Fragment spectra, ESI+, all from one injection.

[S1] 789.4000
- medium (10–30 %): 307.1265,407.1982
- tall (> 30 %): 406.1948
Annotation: Tentative composition C36H58N6NaO12+. Elutes at 6.4 min.

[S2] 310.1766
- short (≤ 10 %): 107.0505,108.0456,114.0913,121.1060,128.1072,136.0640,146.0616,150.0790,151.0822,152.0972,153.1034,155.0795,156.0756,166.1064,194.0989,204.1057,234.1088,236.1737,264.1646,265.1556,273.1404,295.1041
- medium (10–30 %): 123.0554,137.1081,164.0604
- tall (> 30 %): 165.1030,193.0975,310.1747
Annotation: Ion C15H24N3O4+, likely [M+H]+ of C15H23N3O4; structure open. Likely class: Carboxylic acids and derivatives. Elutes at 6.5 min.
Peak formulas, by exact mass: m/z 108.0456 C6H6NO+ | m/z 114.0913 C6H12NO+ | m/z 123.0554 C6H7N2O+ | m/z 128.1072 C7H14NO+ | m/z 137.1081 C8H13N2+ | m/z 153.1034 C8H13N2O+ | m/z 165.1030 C9H13N2O+ | m/z 193.0975 C10H13N2O2+ | m/z 265.1556 C14H21N2O3+ | m/z 310.1747 C15H24N3O4+ precursor

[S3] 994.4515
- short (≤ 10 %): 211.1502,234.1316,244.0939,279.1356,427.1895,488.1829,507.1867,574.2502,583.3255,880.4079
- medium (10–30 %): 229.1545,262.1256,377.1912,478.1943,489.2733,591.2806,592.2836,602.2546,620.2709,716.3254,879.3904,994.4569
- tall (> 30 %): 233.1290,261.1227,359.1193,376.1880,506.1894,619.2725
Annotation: Tentative composition C47H64N9O15+. Elutes at 6.2 min.
Peak formulas, by exact mass: m/z 229.1545 C11H21N2O3+ | m/z 233.1290 C13H17N2O2+ | m/z 994.4569 C47H64N9O15+ precursor

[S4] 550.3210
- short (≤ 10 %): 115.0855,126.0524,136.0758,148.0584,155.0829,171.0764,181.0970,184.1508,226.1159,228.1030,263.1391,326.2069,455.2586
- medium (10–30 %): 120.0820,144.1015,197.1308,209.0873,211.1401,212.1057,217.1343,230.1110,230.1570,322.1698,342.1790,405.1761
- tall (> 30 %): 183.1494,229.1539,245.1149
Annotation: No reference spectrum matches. Formula: undetermined. By mass alone: 171.0764 C7H11N2O3+, 120.0820 C8H10N+. Possible markers: 120.0820 (phenylalanine immonium). Elutes at 5.7 min.

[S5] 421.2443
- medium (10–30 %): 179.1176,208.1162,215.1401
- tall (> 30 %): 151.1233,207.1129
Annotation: Ion C21H33N4O5+, likely [M+H]+ of C21H32N4O5; structure open. Elutes at 6.4 min.
Peak formulas, by exact mass: m/z 151.1233 C9H15N2+ | m/z 179.1176 C10H15N2O+ | m/z 207.1129 C11H15N2O2+ | m/z 215.1401 C10H19N2O3+

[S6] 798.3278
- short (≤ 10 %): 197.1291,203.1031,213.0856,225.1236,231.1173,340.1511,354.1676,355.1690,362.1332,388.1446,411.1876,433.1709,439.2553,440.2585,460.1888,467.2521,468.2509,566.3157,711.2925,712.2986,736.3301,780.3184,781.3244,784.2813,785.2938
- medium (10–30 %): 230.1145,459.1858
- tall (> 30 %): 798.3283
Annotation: Tentative composition C35H49N7NaO13+. Elutes at 5.8 min.
Peak formulas, by exact mass: m/z 197.1291 C10H17N2O2+ | m/z 225.1236 C11H17N2O3+ | m/z 736.3301 C34H47N7NaO10+ | m/z 780.3184 C35H47N7NaO12+ | m/z 798.3283 C35H49N7NaO13+ precursor

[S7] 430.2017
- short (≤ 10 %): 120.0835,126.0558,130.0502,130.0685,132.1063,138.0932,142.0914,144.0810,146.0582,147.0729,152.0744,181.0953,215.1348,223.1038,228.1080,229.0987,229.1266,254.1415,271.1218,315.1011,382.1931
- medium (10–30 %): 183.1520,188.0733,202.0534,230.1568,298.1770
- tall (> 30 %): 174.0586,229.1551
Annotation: Tentative composition C19H32N3O6S+. Likely class: Carboxylic acids and derivatives. A better scan would help confirm this. Elutes at 6.2 min.
Peak formulas, by exact mass: m/z 120.0835 C5H14NS+ | m/z 126.0558 C6H8NO2+ | m/z 130.0502 C5H8NO3+ | m/z 130.0685 C6H12NS+ | m/z 144.0810 C10H10N+ | m/z 152.0744 C5H14NO2S+ | m/z 174.0586 C7H12NO2S+ | m/z 188.0733 C8H14NO2S+ | m/z 202.0534 C8H12NO3S+ | m/z 229.0987 C13H13N2O2+ | m/z 229.1266 C12H21O2S+ | m/z 229.1551 C11H21N2O3+ | m/z 254.1415 C10H24NO4S+ | m/z 271.1218 C10H23O6S+ | m/z 298.1770 C14H24N3O4+ | m/z 315.1011 C13H19N2O5S+

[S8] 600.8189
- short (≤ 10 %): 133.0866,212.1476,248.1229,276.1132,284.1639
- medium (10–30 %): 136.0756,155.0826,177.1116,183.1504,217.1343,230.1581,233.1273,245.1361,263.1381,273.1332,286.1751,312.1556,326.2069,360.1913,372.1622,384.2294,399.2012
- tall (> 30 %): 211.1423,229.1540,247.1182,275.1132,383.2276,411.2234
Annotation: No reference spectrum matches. Formula: undetermined. By mass alone: 133.0866 C6H13O3+. Elutes at 6.1 min.

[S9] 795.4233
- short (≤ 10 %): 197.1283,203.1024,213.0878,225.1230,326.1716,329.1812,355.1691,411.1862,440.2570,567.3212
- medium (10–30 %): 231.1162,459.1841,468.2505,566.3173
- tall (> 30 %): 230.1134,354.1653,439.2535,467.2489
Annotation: Ion C36H59N8O12+, likely [M+H]+ of C36H58N8O12; structure open. Elutes at 5.8 min.
Peak formulas, by exact mass: m/z 197.1283 C10H17N2O2+ | m/z 203.1024 C8H15N2O4+ | m/z 225.1230 C11H17N2O3+ | m/z 230.1134 C9H16N3O4+
Ranked candidates for C36H58N8O12 [M+H]+: 0.08 CCC(C)C(NC(=O)C(CCC(=O)O)NC(=O)C(CC(C)C)NC(=O)C1CCC(=O)N1)C(=O)NC(C(=O)N1CCCC1C(=O)NC(CC(N)=O)C(=O)O)C(C)C (in silico) | 0.03 CCC(C)C(NC(=O)C1CCC(=O)N1)C(=O)NC(CCC(=O)O)C(=O)NC(C(=O)NC(C(=O)N1CCCC1C(=O)NC(CC(N)=O)C(=O)O)C(C)C)C(C)CC (in silico) | 0.89 none of these

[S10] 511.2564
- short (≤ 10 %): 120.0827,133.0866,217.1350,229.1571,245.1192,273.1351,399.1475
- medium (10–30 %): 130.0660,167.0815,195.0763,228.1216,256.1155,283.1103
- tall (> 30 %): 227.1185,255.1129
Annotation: Ion C27H35N4O6+, likely [M+H]+ of C27H34N4O6; structure open. A better scan would help confirm this. Elutes at 6.5 min.
Peak formulas, by exact mass: m/z 130.0660 C9H8N+ | m/z 167.0815 C8H11N2O2+ | m/z 195.0763 C9H11N2O3+ | m/z 217.1350 C13H17N2O+ | m/z 227.1185 C14H15N2O+ | m/z 245.1192 C15H17O3+ | m/z 255.1129 C15H15N2O2+

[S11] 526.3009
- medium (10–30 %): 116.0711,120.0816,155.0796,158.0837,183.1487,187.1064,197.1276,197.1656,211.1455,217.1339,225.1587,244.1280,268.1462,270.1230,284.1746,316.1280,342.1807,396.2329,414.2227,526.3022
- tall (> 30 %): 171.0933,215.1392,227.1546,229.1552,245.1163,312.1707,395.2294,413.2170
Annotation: Tentative composition C23H40N7O7+. The call may need more than this one scan. Elutes at 5.6 min.
Peak formulas, by exact mass: m/z 116.0711 C5H10NO2+ | m/z 120.0816 C8H10N+ | m/z 155.0796 C5H9N5O+• | m/z 158.0837 C10H10N2+• | m/z 183.1487 C10H19N2O+ | m/z 197.1656 C11H21N2O+ | m/z 211.1455 C11H19N2O2+ | m/z 215.1392 C10H19N2O3+ | m/z 217.1339 C13H17N2O+ | m/z 225.1587 C10H19N5O+• | m/z 227.1546 C15H19N2+ | m/z 229.1552 C11H21N2O3+ | m/z 244.1280 C8H16N6O3+• | m/z 316.1280 C13H20N2O7+• | m/z 342.1807 C16H26N2O6+• | m/z 395.2294 C19H31N4O5+ | m/z 526.3022 C23H40N7O7+ precursor

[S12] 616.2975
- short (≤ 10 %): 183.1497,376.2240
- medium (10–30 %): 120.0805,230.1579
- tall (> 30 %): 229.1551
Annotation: Ion C30H42N5O9+, likely [M+H]+ of C30H41N5O9; structure open. Elutes at 5.9 min.
Peak formulas, by exact mass: m/z 120.0805 C8H10N+ | m/z 183.1497 C10H19N2O+ | m/z 229.1551 C11H21N2O3+ | m/z 376.2240 C20H30N3O4+
Ranked candidates for C30H41N5O9 [M+H]+: 0.07 CCC(C)C(NC(=O)C1CCCN1C(=O)C(Cc1ccccc1)NC(=O)C(CCC(=O)O)NC(=O)C1CCC(=O)N1)C(=O)O (in silico) | 0.04 CC(C)CC(NC(=O)C1CCCN1C(=O)C(Cc1ccccc1)NC(=O)C(CCC(=O)O)NC(=O)C1CCC(=O)N1)C(=O)O (in silico) | 0.89 none of these

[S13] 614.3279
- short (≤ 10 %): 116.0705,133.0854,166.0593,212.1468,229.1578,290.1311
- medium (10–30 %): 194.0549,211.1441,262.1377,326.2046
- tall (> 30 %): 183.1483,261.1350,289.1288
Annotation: Tentative composition C30H44N7O7+. Elutes at 6.2 min.
Peak formulas, by exact mass: m/z 116.0705 C5H10NO2+ | m/z 211.1441 C11H19N2O2+ | m/z 326.2046 C11H28N5O6+

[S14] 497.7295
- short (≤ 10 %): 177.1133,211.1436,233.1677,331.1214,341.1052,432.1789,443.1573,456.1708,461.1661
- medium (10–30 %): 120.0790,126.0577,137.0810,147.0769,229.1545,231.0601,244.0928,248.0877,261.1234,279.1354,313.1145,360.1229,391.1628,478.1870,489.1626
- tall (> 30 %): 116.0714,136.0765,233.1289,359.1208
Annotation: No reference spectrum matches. Formula: undetermined. By mass alone: 136.0765 C8H10NO+, 116.0714 C5H10NO2+. Possible markers: 136.0765 (tyrosine immonium). Elutes at 6.2 min.

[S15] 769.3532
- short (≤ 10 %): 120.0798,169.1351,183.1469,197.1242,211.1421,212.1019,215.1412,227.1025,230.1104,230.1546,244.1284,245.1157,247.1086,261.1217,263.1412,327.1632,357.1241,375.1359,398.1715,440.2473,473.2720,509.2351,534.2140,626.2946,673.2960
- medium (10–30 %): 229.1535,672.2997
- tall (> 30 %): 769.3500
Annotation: Ion C39H50N6NaO9+, likely [M+Na]+ of C39H50N6O9; structure open. Another ion of the same compound would help confirm this. Elutes at 6.0 min.
Peak formulas, by exact mass: m/z 183.1469 C8H20N2NaO+ | m/z 197.1242 C5H17N4O4+ | m/z 211.1421 C9H20N2NaO2+ | m/z 215.1412 C13H20NaO+ | m/z 229.1535 C9H22N2NaO3+ | m/z 261.1217 C12H18N2NaO3+ | m/z 769.3500 C39H50N6NaO9+ precursor

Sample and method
Organism or sample type: Staphylococcus aureus
Mass spectrometer: maXis
Sample metadata: medium: BHI with XAD16; extract: methanol-water (4:1); treatment: monoculture; setting: anaerobic; strain: JE2; material: culture XAD16 extract; method: C18 reversed phase, maXis Q-TOF, ESI positive
Dataset: C.acnes and S.aureus BHI coculture Pre XAD
